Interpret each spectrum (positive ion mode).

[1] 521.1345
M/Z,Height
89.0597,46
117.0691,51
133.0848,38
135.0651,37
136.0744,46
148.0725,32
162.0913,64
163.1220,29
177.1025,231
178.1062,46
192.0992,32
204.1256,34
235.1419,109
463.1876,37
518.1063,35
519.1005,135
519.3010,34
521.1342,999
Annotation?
Ion formula probably C22H26ClN6O5S+. This scan alone may not settle the call. Elutes at 3.0 min.
Peaks:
  521.1342 precursor
  204.1256 C9H19ClN3+
  177.1025 C10H13N2O+
  163.1220 C10H15N2+
  162.0913 C10H12NO+
  135.0651 C5H11O4+
  117.0691 C9H9+

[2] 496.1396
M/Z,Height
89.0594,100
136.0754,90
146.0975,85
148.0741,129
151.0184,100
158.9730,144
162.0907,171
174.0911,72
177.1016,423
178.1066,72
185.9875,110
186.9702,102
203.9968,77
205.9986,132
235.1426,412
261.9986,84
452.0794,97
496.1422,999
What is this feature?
Fragments with one fitting formula: 136.0754 C8H10NO+, 89.0594 C4H9O2+. Commonly read as 136.0754 (tyrosine immonium), 89.0594 (polyethylene glycol unit), though other structures fit. No formula scored well. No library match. Elutes at 3.0 min.

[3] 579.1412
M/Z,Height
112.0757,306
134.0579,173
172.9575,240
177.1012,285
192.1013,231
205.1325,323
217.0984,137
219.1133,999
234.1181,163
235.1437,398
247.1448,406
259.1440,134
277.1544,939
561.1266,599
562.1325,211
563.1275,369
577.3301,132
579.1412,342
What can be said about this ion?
Fragments with one fitting formula: 112.0757 C6H10NO+. Formula candidates: C27H28N2NaO9S+ (79% of fragment height). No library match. Elutes at 3.1 min.

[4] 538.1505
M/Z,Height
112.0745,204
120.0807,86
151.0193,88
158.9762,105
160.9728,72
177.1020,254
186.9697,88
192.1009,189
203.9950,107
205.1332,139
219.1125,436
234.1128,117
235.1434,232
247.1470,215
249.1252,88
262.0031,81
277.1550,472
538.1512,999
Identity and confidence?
Fragments with one fitting formula: 120.0807 C8H10N+. Commonly read as 120.0807 (phenylalanine immonium), though other structures fit. No formula scored well. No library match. Elutes at 3.1 min.

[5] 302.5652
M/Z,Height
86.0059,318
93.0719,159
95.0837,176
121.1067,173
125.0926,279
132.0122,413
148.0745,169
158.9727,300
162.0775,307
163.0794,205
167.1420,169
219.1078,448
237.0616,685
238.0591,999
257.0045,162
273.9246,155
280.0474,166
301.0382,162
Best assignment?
No formula scored well. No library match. Elutes at 3.2 min.

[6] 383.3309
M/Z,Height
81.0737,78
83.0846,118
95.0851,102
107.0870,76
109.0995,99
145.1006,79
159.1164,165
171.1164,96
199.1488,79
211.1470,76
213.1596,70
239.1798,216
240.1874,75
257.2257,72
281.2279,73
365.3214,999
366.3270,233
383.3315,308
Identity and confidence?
The ion is C27H43O+. Elutes at 3.7 min.

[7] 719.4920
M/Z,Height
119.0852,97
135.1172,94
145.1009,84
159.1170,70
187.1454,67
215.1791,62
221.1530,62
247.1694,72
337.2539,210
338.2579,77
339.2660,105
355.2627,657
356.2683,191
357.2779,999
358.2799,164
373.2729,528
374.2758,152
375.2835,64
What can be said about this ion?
Fragments with one fitting formula: 159.1170 C12H15+, 145.1009 C11H13+, 135.1172 C10H15+, 119.0852 C9H11+. No formula scored well. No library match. Elutes at 3.7 min.

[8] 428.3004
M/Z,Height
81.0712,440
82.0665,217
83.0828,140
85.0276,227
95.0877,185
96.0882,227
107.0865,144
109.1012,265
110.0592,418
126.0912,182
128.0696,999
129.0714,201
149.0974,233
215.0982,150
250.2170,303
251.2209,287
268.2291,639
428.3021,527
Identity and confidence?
Ion formula probably C23H42NO6+. Elutes at 4.1 min.

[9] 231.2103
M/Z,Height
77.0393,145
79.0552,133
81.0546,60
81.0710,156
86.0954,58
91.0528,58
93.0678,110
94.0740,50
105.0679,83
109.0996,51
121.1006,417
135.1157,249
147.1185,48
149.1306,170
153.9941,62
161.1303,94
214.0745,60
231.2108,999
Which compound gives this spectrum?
Fragments with one fitting formula: 135.1157 C10H15+, 121.1006 C9H13+. No formula scored well. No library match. Elutes at 4.2 min.

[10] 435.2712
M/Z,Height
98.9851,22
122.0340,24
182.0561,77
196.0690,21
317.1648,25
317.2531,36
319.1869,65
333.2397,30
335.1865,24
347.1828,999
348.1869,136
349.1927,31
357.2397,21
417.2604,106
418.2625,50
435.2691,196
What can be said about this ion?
Losses from the precursor: H2O to 417.2604. No formula scored well. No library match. Elutes at 4.4 min.

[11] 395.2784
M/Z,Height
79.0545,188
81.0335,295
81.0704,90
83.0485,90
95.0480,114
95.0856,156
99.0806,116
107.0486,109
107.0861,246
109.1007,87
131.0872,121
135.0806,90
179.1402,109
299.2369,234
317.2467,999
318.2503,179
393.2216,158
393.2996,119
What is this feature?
Ion formula probably C23H39O5+. Elutes at 4.4 min.
Peaks:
  317.2467 C21H33O2+
  299.2369 C21H31O+
  135.0806 C9H11O+
  109.1007 C8H13+
  107.0861 C8H11+
  107.0486 C7H7O+
  99.0806 C6H11O+
  95.0856 C7H11+
  95.0480 C6H7O+
  83.0485 C5H7O+
  81.0704 C6H9+
  81.0335 C5H5O+
  79.0545 C6H7+

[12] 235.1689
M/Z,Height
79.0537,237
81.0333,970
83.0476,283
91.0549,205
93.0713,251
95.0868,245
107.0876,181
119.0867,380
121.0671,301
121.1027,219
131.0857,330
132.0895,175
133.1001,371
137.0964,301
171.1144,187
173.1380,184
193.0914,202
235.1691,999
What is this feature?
The ion is C15H23O2+. Elutes at 4.4 min.

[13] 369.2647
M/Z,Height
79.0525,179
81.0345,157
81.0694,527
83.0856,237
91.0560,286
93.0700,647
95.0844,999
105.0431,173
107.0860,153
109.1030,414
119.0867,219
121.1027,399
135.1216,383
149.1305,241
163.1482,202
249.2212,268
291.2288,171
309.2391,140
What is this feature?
Fragments with one fitting formula: 163.1482 C12H19+, 107.0860 C8H11+, 93.0700 C7H9+, 83.0856 C6H11+, 81.0694 C6H9+. No formula scored well. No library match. Elutes at 4.7 min.

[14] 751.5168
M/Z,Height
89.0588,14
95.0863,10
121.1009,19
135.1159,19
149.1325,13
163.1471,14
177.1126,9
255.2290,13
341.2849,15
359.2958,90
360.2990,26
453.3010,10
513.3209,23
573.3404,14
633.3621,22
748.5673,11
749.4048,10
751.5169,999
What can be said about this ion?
Fragments with one fitting formula: 163.1471 C12H19+, 149.1325 C11H17+, 135.1159 C10H15+, 121.1009 C9H13+, 89.0588 C4H9O2+. Commonly read as 89.0588 (polyethylene glycol unit), though other structures fit. No formula scored well. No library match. Elutes at 4.8 min.

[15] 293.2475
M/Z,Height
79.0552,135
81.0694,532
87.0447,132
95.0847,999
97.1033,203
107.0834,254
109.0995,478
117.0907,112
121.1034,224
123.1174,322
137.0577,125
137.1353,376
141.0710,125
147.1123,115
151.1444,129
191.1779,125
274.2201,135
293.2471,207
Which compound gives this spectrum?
The ion is C19H33O2+. Elutes at 4.9 min.

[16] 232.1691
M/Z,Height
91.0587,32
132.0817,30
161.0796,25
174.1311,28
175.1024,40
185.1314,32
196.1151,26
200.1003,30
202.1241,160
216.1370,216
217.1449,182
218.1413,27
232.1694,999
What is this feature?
Ion C15H22NO+, likely [M+H]+ of C15H21NO; structure open. Elutes at 5.2 min.
Peaks:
  232.1694 precursor
  217.1449 C14H19NO+•
  216.1370 C14H18NO+
  185.1314 C14H17+

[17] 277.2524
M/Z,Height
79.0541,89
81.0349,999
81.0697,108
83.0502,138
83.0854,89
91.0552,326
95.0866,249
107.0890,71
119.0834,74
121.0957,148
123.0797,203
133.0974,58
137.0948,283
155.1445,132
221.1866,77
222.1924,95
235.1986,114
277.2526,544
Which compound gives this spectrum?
The ion is C19H33O+. Possibly formed in the source. Elutes at 5.2 min.

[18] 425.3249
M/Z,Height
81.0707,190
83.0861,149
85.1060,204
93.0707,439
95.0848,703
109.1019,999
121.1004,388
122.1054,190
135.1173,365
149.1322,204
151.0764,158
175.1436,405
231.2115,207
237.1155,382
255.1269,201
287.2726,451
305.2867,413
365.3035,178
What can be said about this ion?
Ion formula probably C25H45O5+. Elutes at 6.2 min.

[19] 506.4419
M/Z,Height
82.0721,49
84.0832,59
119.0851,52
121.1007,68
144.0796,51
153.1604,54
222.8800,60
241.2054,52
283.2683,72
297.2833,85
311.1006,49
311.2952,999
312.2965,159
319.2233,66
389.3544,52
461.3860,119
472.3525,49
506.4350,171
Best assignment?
Fragments with one fitting formula: 121.1007 C9H13+, 119.0851 C9H11+. No formula scored well. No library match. Elutes at 6.7 min.

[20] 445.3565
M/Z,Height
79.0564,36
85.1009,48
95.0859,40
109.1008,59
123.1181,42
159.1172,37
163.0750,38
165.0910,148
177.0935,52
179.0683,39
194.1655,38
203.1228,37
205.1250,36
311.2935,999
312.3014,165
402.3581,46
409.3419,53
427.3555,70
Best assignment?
Fragments with one fitting formula: 165.0910 C10H13O2+, 109.1008 C8H13+. No formula scored well. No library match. Elutes at 7.3 min.

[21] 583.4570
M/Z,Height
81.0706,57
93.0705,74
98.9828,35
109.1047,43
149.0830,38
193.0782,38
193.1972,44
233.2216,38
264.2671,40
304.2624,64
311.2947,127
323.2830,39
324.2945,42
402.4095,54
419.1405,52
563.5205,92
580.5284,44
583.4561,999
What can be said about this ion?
No formula scored well. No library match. Elutes at 7.9 min.

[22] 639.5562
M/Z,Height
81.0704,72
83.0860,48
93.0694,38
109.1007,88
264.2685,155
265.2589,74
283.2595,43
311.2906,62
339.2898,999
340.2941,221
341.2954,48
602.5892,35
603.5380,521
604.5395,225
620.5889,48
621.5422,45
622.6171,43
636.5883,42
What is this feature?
Fragments with one fitting formula: 109.1007 C8H13+, 81.0704 C6H9+. No formula scored well. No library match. Elutes at 8.7 min.

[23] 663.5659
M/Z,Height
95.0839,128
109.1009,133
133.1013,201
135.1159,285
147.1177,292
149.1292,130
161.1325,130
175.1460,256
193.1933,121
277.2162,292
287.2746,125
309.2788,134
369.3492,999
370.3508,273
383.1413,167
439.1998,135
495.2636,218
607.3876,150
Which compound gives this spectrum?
Ion formula probably C40H75N2O5+. Elutes at 9.1 min.
Peaks:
  369.3492 C27H45+
  309.2788 C20H37O2+
  277.2162 C18H29O2+
  161.1325 C12H17+
  135.1159 C10H15+
  133.1013 C10H13+
  109.1009 C8H13+

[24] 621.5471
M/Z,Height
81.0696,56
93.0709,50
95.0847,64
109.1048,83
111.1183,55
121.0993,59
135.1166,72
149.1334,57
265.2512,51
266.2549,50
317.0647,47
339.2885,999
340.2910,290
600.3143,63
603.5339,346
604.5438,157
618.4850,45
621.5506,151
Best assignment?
Ion formula probably C39H73O5+. Elutes at 10.1 min.
Peaks:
  621.5506 precursor
  604.5438 C39H72O4+•
  603.5339 C39H71O4+
  339.2885 C21H39O3+
  265.2512 C18H33O+
  135.1166 C10H15+
  95.0847 C7H11+
  81.0696 C6H9+

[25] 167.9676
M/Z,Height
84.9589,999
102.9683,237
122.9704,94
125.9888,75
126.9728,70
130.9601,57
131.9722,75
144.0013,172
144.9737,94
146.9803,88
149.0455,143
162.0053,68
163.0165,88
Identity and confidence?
Reads as inorganic or metal-containing ion. Elutes at 10.7 min.

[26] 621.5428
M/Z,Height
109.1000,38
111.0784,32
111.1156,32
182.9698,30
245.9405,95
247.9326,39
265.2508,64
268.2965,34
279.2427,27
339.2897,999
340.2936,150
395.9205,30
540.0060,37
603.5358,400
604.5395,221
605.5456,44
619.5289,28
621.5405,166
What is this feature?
Ion C39H73O5+, likely [M+H]+ of C39H72O5; structure open. Elutes at 11.8 min.
Peaks:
  621.5405 precursor
  604.5395 C39H72O4+•
  603.5358 C39H71O4+
  339.2897 C21H39O3+
  265.2508 C18H33O+

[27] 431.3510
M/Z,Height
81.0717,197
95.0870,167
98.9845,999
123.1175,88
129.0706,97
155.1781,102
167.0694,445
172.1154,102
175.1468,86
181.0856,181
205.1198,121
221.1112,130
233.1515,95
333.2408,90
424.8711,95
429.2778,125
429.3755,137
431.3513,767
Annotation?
No formula scored well. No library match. Elutes at 11.9 min.

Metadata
Organism: Homo sapiens
Acquired on: maXis
Run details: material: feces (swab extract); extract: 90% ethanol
Study: AMG 500 09202016
Keywords: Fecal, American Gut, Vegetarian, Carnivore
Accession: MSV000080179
